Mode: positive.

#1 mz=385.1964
>20%: 385.1975 [C18H29N2O7+ precursor]; 311.1604 [C15H23N2O5+ (loss of C3H6O2)]; 286.1280 [C13H20NO6+ (loss of C5H9NO)]; 268.1182 [C13H18NO5+]; 240.1232 [C12H18NO4+]; 215.1391 [C10H19N2O3+]; 212.0920 [C10H14NO4+]; 197.0923 [C9H13N2O3+]; 171.0652 [C8H11O4+]; 143.0704 [C7H11O3+]; 129.1022 [C6H13N2O+]; 120.0809 [C8H10N+]; 116.0706 [C5H10NO2+]
5-20%: 368.1828; 339.1552 [C16H23N2O6+ (loss of C2H6O)]; 339.1346; 312.1639; 270.1342 [C13H20NO5+]; 270.0975 [C12H16NO6+]; 263.1393 [C14H19N2O3+]; 238.1076 [C12H16NO4+]; 229.1548 [C11H21N2O3+]; 225.1601 [C12H21N2O2+]; 211.1807 [C12H23N2O+]; 211.1081 [C10H15N2O3+]; 207.1129 [C11H15N2O2+]; 198.0758 [C9H12NO4+]; 197.1288 [C10H17N2O2+]; 189.0761 [C8H13O5+]; 184.0970 [C9H14NO3+]; 183.1856 [C11H23N2+]; 183.1491 [C10H19N2O+]; 171.1129 [C8H15N2O2+]; 143.1180 [C7H15N2O+]; 132.1019 [C6H14NO2+]; 130.0501 [C5H8NO3+]
Ion C18H29N2O7+, likely [M+H]+ of C18H28N2O7; structure open. (p = 0.85). It comes off at 2.6 min.

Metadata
Source: Streptomyces mirabilis
Mass spectrometer: Q Exactive
Extract: methanol-water (1:1)
Medium: R2A
Strain: Streptomyces mirabilis
Method: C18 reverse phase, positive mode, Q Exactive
Material: culture supernatant
Study: Populus trees 153 microbial isolates
Keywords: Populus tree, Plant-microbiome
